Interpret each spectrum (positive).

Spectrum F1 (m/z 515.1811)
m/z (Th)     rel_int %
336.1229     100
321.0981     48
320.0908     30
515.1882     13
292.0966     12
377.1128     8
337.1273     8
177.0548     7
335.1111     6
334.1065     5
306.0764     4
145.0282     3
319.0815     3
Formula candidates: C29H27N2O7+ (score 0.45, explains 93%). Energy setting: 27.5.

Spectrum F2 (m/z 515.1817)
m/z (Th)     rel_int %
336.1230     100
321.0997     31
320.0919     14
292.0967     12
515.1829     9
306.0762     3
Formula candidates: C29H27N2O7+ (score 0.25, explains 100%). Energy setting: 27.5.

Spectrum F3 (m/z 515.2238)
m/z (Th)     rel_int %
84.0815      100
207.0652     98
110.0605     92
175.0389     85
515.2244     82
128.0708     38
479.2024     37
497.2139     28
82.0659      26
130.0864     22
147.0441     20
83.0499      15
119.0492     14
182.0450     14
Ion C23H35N2O11+, likely [M+H]+ of C23H34N2O11; structure open. Energy setting: 27.5.
Peak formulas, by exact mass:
- 515.2244 C23H35N2O11+ (precursor)
- 497.2139 C23H33N2O10+ (loss of H2O)
- 479.2024 C23H31N2O9+ (loss of 2 H2O)
- 207.0652 C11H11O4+
- 182.0450 C8H8NO4+
- 175.0389 C10H7O3+
- 147.0441 C9H7O2+
- 130.0864 C6H12NO2+
- 128.0708 C6H10NO2+
- 119.0492 C8H7O+
- 110.0605 C6H8NO+
- 84.0815 C5H10N+
- 83.0499 C5H7O+
- 82.0659 C5H8N+

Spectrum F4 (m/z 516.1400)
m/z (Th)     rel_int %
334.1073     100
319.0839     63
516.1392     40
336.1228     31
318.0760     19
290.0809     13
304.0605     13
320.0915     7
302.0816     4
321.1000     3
Formula candidates: C27H22N3O8+ (score 0.22, explains 100%). Energy setting: 27.5.

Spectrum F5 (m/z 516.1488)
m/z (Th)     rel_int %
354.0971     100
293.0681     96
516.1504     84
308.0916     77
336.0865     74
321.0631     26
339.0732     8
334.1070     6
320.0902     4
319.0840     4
Formula candidates: C25H26NO11+ (score 0.36, explains 98%). Precursor loses C6H10O5 to 354.0971, C6H12O6 to 336.0865. Energy setting: 27.5.

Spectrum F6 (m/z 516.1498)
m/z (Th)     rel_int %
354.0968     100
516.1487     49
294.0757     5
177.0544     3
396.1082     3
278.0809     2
Ion C25H26NO11+, likely [M+H]+ of C25H25NO11; structure open. Energy setting: 27.5.
Peak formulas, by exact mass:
- 516.1487 C25H26NO11+ (precursor)
- 354.0968 C19H16NO6+ (loss of C6H10O5)
- 294.0757 C17H12NO4+

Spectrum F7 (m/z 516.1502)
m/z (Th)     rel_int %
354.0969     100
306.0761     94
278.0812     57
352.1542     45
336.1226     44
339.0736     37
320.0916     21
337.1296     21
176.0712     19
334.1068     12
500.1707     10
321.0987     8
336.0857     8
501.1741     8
Formula candidates: C25H26NO11+ (score 0.80, explains 93%). Under C25H26NO11+: main product ions: 354.0969 C19H16NO6+, 352.1542 C21H22NO4+, 337.1296 C17H21O7+, 336.1226 C20H18NO4+, 336.0857 C19H14NO5+, 334.1068 C20H16NO4+, 320.0916 C19H14NO4+, 306.0761 C18H12NO4+, 278.0812 C17H12NO3+, 176.0712 C10H10NO2+. Precursor loses C6H10O5 to 354.0969. Energy setting: 27.5.

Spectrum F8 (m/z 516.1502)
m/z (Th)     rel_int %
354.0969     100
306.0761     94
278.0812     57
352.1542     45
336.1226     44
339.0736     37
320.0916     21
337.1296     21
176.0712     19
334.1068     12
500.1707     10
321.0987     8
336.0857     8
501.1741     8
Formula candidates: C25H26NO11+ (score 0.80, explains 93%). Under C25H26NO11+: fragments: 354.0969 C19H16NO6+, 352.1542 C21H22NO4+, 337.1296 C17H21O7+, 336.1226 C20H18NO4+, 336.0857 C19H14NO5+, 334.1068 C20H16NO4+, 320.0916 C19H14NO4+, 306.0761 C18H12NO4+, 278.0812 C17H12NO3+, 176.0712 C10H10NO2+. Precursor loses C6H10O5 to 354.0969. Energy setting: 27.5.

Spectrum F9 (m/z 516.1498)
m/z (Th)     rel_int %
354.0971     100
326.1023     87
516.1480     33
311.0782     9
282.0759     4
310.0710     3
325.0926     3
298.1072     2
Ion formula probably C25H26NO11+. Energy setting: 27.5.
Peak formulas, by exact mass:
- 516.1480 C25H26NO11+ (precursor)
- 354.0971 C19H16NO6+ (loss of C6H10O5)
- 326.1023 C18H16NO5+ (loss of C7H10O6)

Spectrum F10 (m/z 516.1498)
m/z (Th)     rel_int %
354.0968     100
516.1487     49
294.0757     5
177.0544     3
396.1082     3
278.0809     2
Ion C25H26NO11+, likely [M+H]+ of C25H25NO11; structure open. Energy setting: 27.5.
Peak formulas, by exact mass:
- 516.1487 C25H26NO11+ (precursor)
- 354.0968 C19H16NO6+ (loss of C6H10O5)
- 294.0757 C17H12NO4+

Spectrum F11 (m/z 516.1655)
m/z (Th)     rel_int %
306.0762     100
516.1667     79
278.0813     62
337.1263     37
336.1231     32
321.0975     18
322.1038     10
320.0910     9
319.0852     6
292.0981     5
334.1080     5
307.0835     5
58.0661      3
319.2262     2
Formula candidates: C21H30N3O10S+ (score 0.08, explains 93%). Energy setting: 27.5.

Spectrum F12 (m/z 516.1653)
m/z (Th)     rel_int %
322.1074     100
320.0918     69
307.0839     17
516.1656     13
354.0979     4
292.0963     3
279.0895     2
Formula candidates: C29H26NO8+ (score 0.79, explains 100%). Top candidate: [M+H]+ of C29H25NO8. Under C29H26NO8+: fragments: 354.0979 C19H16NO6+, 322.1074 C19H16NO4+, 320.0918 C19H14NO4+. Energy setting: 27.5.

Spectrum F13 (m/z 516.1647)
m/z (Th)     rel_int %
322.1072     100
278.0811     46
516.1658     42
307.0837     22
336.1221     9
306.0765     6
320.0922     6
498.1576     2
Formula candidates: C29H26NO8+ (score 0.80, explains 93%); C21H30N3O10S+ (score 0.16, explains 96%). Top candidate: [M+H]+ of C29H25NO8. Under C29H26NO8+: peaks explained: 336.1221 C20H18NO4+, 322.1072 C19H16NO4+, 320.0922 C19H14NO4+, 306.0765 C18H12NO4+, 278.0811 C17H12NO3+. Energy setting: 27.5.

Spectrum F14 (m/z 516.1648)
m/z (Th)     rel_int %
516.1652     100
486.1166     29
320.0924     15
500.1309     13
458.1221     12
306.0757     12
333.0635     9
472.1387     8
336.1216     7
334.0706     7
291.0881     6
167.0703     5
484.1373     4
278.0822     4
Ion formula probably C29H26NO8+. Energy setting: 27.5.
Peak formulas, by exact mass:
- 516.1652 C29H26NO8+ (precursor)
- 472.1387 C27H22NO7+ (loss of C2H4O)
- 458.1221 C26H20NO7+ (loss of C3H6O)
- 336.1216 C17H20O7+•
- 334.0706 C19H12NO5+ (loss of C10H14O3)
- 333.0635 C19H11NO5+•
- 320.0924 C19H14NO4+ (loss of C10H12O4)
- 306.0757 C18H12NO4+
- 291.0881 C18H13NO3+•
- 278.0822 C17H12NO3+
- 167.0703 C9H11O3+

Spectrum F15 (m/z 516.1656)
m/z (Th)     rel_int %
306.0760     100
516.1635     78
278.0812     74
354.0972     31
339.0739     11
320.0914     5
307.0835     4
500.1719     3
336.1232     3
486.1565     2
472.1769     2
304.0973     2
Formula candidates: C29H26NO8+ (score 0.77, explains 97%). Top candidate: [M+H]+ of C29H25NO8. Under C29H26NO8+: main product ions: 354.0972 C19H16NO6+, 320.0914 C19H14NO4+, 306.0760 C18H12NO4+, 278.0812 C17H12NO3+. Energy setting: 27.5.

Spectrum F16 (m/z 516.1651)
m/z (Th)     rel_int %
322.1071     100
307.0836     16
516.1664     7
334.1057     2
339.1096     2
Formula candidates: C29H26NO8+ (score 0.73, explains 100%). Top candidate: [M+H]+ of C29H25NO8. Energy setting: 27.5.

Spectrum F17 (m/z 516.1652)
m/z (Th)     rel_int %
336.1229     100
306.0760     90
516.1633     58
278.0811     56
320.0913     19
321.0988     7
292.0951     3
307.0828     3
Formula candidates: C29H26NO8+ (score 0.80, explains 100%). Top candidate: [M+H]+ of C29H25NO8. Under C29H26NO8+: peaks explained: 336.1229 C20H18NO4+, 320.0913 C19H14NO4+, 306.0760 C18H12NO4+, 278.0811 C17H12NO3+. Energy setting: 27.5.

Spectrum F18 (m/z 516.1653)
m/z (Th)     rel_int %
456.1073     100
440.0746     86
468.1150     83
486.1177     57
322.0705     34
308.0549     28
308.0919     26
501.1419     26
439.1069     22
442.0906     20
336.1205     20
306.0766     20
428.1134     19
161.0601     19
Ion formula probably C29H26NO8+. Energy setting: 27.5.
Peak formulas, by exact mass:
- 501.1419 C28H23NO8+•
- 486.1177 C27H20NO8+ (loss of C2H6)
- 456.1073 C26H18NO7+ (loss of C3H8O)
- 442.0906 C25H16NO7+ (loss of C4H10O)
- 439.1069 C26H17NO6+•
- 428.1134 C25H18NO6+ (loss of C4H8O2)
- 336.1205 C17H20O7+•
- 322.0705 C18H12NO5+ (loss of C11H14O3)
- 308.0919 C18H14NO4+
- 308.0549 C17H10NO5+
- 306.0766 C18H12NO4+
- 161.0601 C10H9O2+

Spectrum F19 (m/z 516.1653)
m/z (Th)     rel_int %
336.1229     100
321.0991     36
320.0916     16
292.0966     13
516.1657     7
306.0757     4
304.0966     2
Formula candidates: C29H26NO8+ (score 0.79, explains 100%). Top candidate: [M+H]+ of C29H25NO8. Under C29H26NO8+: peaks explained: 336.1229 C20H18NO4+, 320.0916 C19H14NO4+, 292.0966 C18H14NO3+. Energy setting: 27.5.

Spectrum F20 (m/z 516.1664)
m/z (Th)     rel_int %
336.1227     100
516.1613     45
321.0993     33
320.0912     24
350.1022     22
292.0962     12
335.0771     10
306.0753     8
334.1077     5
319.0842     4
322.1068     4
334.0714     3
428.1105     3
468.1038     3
Formula candidates: C29H26NO8+ (score 0.27, explains 78%). Energy setting: 27.5.

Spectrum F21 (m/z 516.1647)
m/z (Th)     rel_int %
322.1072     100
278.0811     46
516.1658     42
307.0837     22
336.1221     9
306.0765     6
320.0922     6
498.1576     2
Formula candidates: C29H26NO8+ (score 0.80, explains 93%); C21H30N3O10S+ (score 0.16, explains 96%). Top candidate: [M+H]+ of C29H25NO8. Under C29H26NO8+: fragment formulas: 336.1221 C20H18NO4+, 322.1072 C19H16NO4+, 320.0922 C19H14NO4+, 306.0765 C18H12NO4+, 278.0811 C17H12NO3+. Energy setting: 27.5.

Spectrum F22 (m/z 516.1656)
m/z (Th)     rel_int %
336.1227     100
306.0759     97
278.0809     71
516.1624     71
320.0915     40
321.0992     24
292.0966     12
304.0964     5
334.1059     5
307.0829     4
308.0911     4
Formula candidates: C29H26NO8+ (score 0.80, explains 95%). Top candidate: [M+H]+ of C29H25NO8. Under C29H26NO8+: assigned ions: 336.1227 C20H18NO4+, 320.0915 C19H14NO4+, 308.0911 C18H14NO4+, 306.0759 C18H12NO4+, 304.0964 C19H14NO3+, 292.0966 C18H14NO3+, 278.0809 C17H12NO3+. Energy setting: 27.5.

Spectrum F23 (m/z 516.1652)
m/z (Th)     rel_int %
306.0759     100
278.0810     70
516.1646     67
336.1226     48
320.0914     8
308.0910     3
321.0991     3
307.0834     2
Formula candidates: C29H26NO8+ (score 0.78, explains 100%). Top candidate: [M+H]+ of C29H25NO8. Under C29H26NO8+: main product ions: 336.1226 C20H18NO4+, 320.0914 C19H14NO4+, 306.0759 C18H12NO4+, 278.0810 C17H12NO3+. Energy setting: 27.5.

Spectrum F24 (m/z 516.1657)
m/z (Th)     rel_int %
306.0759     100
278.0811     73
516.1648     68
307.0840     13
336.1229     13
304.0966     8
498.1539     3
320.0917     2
Formula candidates: C29H26NO8+ (score 0.86, explains 100%). Top candidate: [M+H]+ of C29H25NO8. Under C29H26NO8+: main product ions: 336.1229 C20H18NO4+, 306.0759 C18H12NO4+, 304.0966 C19H14NO3+, 278.0811 C17H12NO3+. Energy setting: 27.5.

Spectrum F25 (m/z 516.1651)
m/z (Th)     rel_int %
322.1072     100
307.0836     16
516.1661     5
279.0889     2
Formula candidates: C29H26NO8+ (score 0.79, explains 100%). Top candidate: [M+H]+ of C29H25NO8. Energy setting: 27.5.

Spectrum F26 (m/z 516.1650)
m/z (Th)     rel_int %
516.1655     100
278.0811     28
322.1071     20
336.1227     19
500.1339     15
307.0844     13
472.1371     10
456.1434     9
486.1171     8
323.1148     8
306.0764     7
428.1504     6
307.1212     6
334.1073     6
Ion C29H26NO8+, likely [M+H]+ of C29H25NO8; structure open. Energy setting: 27.5.
Structure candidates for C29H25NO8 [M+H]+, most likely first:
- Lamellarin .alpha., COc1ccc(C2=C3c4cc(OC)c(OC)cc4C=CN3C3C(=O)Oc4cc(O)c(OC)cc4C23)cc1O 0.18
- COc1cc(-c2c3n(c4c(=O)oc5cc(O)c(OC)cc5c24)CCc2cc(OC)c(OC)cc2-3)ccc1O 0.06
- COc1ccc(-c2c3n(c4c(=O)oc5cc(O)c(OC)cc5c24)CCc2cc(OC)c(OC)cc2-3)cc1O 0.05
- other 0.71
Peak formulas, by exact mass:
- 516.1655 C29H26NO8+ (precursor)
- 500.1339 C28H22NO8+ (loss of CH4)
- 486.1171 C27H20NO8+ (loss of C2H6)
- 456.1434 C27H22NO6+ (loss of C2H4O2)
- 428.1504 C26H22NO5+ (loss of C3H4O3)
- 336.1227 C20H18NO4+ (loss of C9H8O4)
- 334.1073 C20H16NO4+ (loss of C9H10O4)
- 323.1148 C19H17NO4+•
- 322.1071 C19H16NO4+ (loss of C10H10O4)
- 307.1212 C19H17NO3+•
- 307.0844 C18H13NO4+•
- 306.0764 C18H12NO4+
- 278.0811 C17H12NO3+

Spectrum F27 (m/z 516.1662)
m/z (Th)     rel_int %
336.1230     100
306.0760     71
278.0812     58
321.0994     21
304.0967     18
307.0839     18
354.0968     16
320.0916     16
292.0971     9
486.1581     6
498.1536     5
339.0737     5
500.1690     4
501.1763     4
Formula candidates: C29H26NO8+ (score 0.78, explains 91%). Top candidate: [M+H]+ of C29H25NO8. Under C29H26NO8+: fragments: 498.1536 C29H24NO7+, 354.0968 C19H16NO6+, 336.1230 C20H18NO4+, 320.0916 C19H14NO4+, 306.0760 C18H12NO4+, 304.0967 C19H14NO3+, 292.0971 C18H14NO3+, 278.0812 C17H12NO3+. Energy setting: 27.5.

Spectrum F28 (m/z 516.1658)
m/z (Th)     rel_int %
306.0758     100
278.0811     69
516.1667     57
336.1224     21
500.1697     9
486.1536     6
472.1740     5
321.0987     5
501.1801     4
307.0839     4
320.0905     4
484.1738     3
Formula candidates: C29H26NO8+ (score 0.65, explains 94%). Top candidate: [M+H]+ of C29H25NO8. Under C29H26NO8+: main product ions: 486.1536 C28H24NO7+, 472.1740 C28H26NO6+, 336.1224 C20H18NO4+, 306.0758 C18H12NO4+, 278.0811 C17H12NO3+. Energy setting: 27.5.

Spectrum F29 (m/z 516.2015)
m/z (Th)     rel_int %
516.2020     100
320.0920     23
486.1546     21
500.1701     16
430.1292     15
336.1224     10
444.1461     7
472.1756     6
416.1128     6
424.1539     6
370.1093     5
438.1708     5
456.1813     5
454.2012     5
Ion formula probably C30H30NO7+. Energy setting: 27.5.
Peak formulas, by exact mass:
- 516.2020 C30H30NO7+ (precursor)
- 500.1701 C29H26NO7+ (loss of CH4)
- 486.1546 C28H24NO7+ (loss of C2H6)
- 472.1756 C28H26NO6+ (loss of C2H4O)
- 456.1813 C28H26NO5+ (loss of C2H4O2)
- 454.2012 C29H28NO4+ (loss of CH2O3)
- 444.1461 C26H22NO6+ (loss of C4H8O)
- 438.1708 C28H24NO4+ (loss of C2H6O3)
- 430.1292 C25H20NO6+ (loss of C5H10O)
- 424.1539 C27H22NO4+ (loss of C3H8O3)
- 416.1128 C24H18NO6+ (loss of C6H12O)
- 336.1224 C20H18NO4+ (loss of C10H12O3)
- 320.0920 C19H14NO4+ (loss of C11H16O3)

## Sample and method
Source given for the study: Coptis chinensis
Mass spectrometer: Q Exactive
Project: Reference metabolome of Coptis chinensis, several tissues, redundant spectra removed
